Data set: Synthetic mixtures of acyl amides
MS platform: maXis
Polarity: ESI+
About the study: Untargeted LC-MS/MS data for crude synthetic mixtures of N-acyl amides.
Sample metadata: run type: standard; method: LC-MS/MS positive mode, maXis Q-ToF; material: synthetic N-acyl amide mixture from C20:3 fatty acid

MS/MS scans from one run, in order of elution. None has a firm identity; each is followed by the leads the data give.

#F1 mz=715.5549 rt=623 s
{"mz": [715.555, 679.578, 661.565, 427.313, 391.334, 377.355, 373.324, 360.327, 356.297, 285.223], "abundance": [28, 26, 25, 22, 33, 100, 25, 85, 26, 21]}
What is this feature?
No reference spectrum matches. No formula scored well. Losses from the precursor: HCl to 679.578.

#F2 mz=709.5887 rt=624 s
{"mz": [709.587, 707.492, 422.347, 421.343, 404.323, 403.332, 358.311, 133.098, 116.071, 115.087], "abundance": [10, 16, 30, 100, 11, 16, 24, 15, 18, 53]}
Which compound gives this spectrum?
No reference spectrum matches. No formula scored well. By mass alone: 133.098 C5H13N2O2+, 116.071 C5H10NO2+, 115.087 C5H11N2O+.

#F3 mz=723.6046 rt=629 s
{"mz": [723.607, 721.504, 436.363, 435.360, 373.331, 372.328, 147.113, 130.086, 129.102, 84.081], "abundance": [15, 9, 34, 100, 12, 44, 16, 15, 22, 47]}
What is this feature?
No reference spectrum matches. No formula scored well. By mass alone: 147.113 C6H15N2O2+, 130.086 C6H12NO2+, 84.081 C5H10N+. Often a marker: 84.081 (lysine or pipecolate immonium); isomers are possible.

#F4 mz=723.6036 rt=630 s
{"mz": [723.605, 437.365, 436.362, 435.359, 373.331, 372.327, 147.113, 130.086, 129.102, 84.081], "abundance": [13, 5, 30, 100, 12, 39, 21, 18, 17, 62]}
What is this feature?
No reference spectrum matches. No formula scored well. By mass alone: 147.113 C6H15N2O2+, 130.086 C6H12NO2+, 129.102 C6H13N2O+, 84.081 C5H10N+. Often a marker: 84.081 (lysine or pipecolate immonium); isomers are possible.

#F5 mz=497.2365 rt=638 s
{"mz": [495.258, 295.153, 251.128, 237.111, 209.076, 193.084, 181.084, 179.066, 169.047, 123.041], "abundance": [62, 55, 69, 100, 49, 58, 47, 59, 44, 88], "assignment": ["", "C16H23O5+", "C14H19O4+", "C11H18NaO4+", "", "C9H14NaO3+", "C8H14NaO3+", "", "C6H10NaO4+", "C5H8NaO2+"]}
What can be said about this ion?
Likely formula C23H38O10 ([M+Na]+, ion C23H38NaO10+). A better scan would help confirm this. Confidence 0.83.

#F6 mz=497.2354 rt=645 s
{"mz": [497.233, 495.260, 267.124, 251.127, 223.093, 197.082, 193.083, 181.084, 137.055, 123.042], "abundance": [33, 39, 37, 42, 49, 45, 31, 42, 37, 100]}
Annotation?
Ion formula probably C23H38NaO10+. A better scan would help confirm this.

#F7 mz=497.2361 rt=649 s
{"mz": [309.167, 267.120, 237.107, 209.079, 197.078, 195.101, 193.083, 181.083, 179.068, 123.043], "abundance": [35, 46, 54, 65, 38, 45, 42, 63, 41, 100], "assignment": ["C15H26NaO5+", "C12H20NaO5+", "", "C9H14NaO4+", "C8H14NaO4+", "", "C9H14NaO3+", "C8H14NaO3+", "C8H12NaO3+", ""]}
Identity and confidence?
Likely formula C23H38O10 ([M+Na]+, ion C23H38NaO10+). A better scan would help confirm this. Confidence 0.87.

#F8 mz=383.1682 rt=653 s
{"mz": [381.187, 267.123, 255.121, 209.078, 195.102, 181.084, 179.072, 137.057, 123.043, 121.063], "abundance": [47, 37, 80, 71, 42, 54, 41, 57, 100, 33], "assignment": ["", "C14H19O5+", "C11H20NaO5+", "C9H14NaO4+", "C11H15O3+", "C8H14NaO3+", "", "C6H10NaO2+", "", "C6H10NaO+"]}
Which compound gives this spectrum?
Likely formula C17H28O8 ([M+Na]+, ion C17H28NaO8+). Confidence 0.85.

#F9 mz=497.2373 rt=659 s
{"mz": [495.259, 251.125, 251.093, 237.111, 209.079, 197.080, 195.100, 181.084, 137.058, 123.042], "abundance": [43, 35, 31, 47, 36, 28, 36, 33, 39, 100], "assignment": ["", "C12H20NaO4+", "C13H15O5+", "C11H18NaO4+", "C9H14NaO4+", "", "C9H16NaO3+", "C8H14NaO3+", "", "C5H8NaO2+"]}
Which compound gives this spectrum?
Likely formula C23H38O10 ([M+Na]+, ion C23H38NaO10+). A better scan would help confirm this. Confidence 0.82.

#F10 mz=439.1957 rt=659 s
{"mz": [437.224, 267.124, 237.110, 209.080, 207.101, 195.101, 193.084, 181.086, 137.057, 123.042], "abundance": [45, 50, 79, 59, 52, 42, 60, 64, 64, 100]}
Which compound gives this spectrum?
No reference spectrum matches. No formula scored well.

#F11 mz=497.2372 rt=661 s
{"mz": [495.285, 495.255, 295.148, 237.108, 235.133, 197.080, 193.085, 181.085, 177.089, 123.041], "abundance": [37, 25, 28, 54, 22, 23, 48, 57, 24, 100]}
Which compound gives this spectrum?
The ion is C23H38NaO10+. A better scan would help confirm this.

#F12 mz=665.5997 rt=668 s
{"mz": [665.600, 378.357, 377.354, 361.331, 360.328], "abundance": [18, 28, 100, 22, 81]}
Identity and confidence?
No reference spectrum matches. Ranked ion formulas (unconfirmed): C44H77N2O2+ (score 0.56, explains 56%). If C44H77N2O2+: peaks explained: 377.354 C24H45N2O+, 360.328 C24H42NO+.

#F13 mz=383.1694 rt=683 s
{"mz": [383.167, 381.182, 255.123, 209.079, 183.062, 181.085, 165.052, 137.059, 123.041, 121.062], "abundance": [60, 62, 43, 92, 44, 54, 44, 40, 94, 100], "assignment": ["precursor", "", "C13H19O5+", "C9H14NaO4+", "C7H12NaO4+", "C10H13O3+", "C7H10NaO3+", "C8H9O2+", "", "C6H10NaO+"]}
Identity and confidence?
Likely formula C17H28O8 ([M+Na]+, ion C17H28NaO8+). A better scan would help confirm this. Confidence 0.78.

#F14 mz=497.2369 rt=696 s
{"mz": [495.259, 309.170, 237.108, 223.095, 181.084, 177.087, 165.051, 137.058, 123.042, 121.061], "abundance": [62, 44, 54, 57, 100, 43, 41, 61, 90, 42], "assignment": ["", "C17H25O5+", "", "C10H16NaO4+", "C8H14NaO3+", "", "", "C6H10NaO2+", "C5H8NaO2+", ""]}
Identity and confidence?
Likely formula C23H38O10 ([M+Na]+, ion C23H38NaO10+). A better scan would help confirm this. Confidence 0.84.

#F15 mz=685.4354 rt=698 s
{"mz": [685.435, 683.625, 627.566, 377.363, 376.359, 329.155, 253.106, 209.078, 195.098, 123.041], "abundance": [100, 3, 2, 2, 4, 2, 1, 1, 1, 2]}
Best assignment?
Ion formula probably C42H63NaO4P+. This ion alone may not settle the call.

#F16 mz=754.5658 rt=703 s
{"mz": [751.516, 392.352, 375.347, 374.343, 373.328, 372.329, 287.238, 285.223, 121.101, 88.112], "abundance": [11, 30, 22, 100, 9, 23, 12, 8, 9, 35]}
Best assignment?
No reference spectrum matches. No formula scored well. By mass alone: 88.112 C5H14N+.

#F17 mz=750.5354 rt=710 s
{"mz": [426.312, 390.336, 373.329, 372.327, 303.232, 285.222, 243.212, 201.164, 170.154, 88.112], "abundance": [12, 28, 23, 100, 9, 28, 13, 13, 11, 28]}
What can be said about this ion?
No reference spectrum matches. No formula scored well. By mass alone: 88.112 C5H14N+.

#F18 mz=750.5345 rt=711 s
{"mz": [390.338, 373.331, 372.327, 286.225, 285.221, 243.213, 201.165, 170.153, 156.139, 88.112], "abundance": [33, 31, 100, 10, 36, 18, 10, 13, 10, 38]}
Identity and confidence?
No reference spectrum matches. No formula scored well. By mass alone: 88.112 C5H14N+.

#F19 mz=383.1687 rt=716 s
{"mz": [381.181, 255.121, 251.090, 237.109, 223.092, 209.080, 195.103, 137.059, 123.041, 121.061], "abundance": [28, 35, 33, 45, 40, 67, 42, 49, 100, 27], "assignment": ["", "C11H20NaO5+", "C11H16NaO5+", "", "", "C9H14NaO4+", "", "", "C5H8NaO2+", ""]}
Which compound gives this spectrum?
Likely formula C17H28O8 ([M+Na]+, ion C17H28NaO8+). A better scan would help confirm this. Confidence 0.83.

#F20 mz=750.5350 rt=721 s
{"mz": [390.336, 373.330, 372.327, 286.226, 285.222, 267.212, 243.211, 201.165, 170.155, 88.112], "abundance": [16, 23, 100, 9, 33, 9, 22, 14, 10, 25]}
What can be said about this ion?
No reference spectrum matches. No formula scored well. By mass alone: 88.112 C5H14N+.

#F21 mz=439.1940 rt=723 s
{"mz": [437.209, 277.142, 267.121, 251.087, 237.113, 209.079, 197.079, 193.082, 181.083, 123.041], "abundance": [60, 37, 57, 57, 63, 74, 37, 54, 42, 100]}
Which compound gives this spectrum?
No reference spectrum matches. No formula scored well. Losses from the precursor: C6H10O5 to 277.142.

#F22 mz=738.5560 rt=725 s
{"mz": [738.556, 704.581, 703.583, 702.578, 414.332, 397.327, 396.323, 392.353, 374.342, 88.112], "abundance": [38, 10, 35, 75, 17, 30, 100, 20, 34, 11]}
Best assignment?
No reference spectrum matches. No formula scored well. Losses from the precursor: HCl to 702.578. By mass alone: 88.112 C5H14N+.

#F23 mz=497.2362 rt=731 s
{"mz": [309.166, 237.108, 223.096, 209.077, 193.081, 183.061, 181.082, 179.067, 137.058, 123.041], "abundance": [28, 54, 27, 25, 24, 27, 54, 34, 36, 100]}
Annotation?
The ion is C23H38NaO10+. A better scan would help confirm this.

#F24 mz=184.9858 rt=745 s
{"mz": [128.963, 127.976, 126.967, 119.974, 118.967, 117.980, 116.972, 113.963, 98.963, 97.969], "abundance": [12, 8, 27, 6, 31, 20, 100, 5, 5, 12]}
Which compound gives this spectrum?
Likely inorganic or metal-containing ion. Confidence 0.80.

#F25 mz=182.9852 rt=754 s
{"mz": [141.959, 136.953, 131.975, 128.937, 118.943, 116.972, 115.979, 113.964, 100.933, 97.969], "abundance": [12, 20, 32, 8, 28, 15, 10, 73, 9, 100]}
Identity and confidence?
Likely inorganic or metal-containing ion. Confidence 0.80.
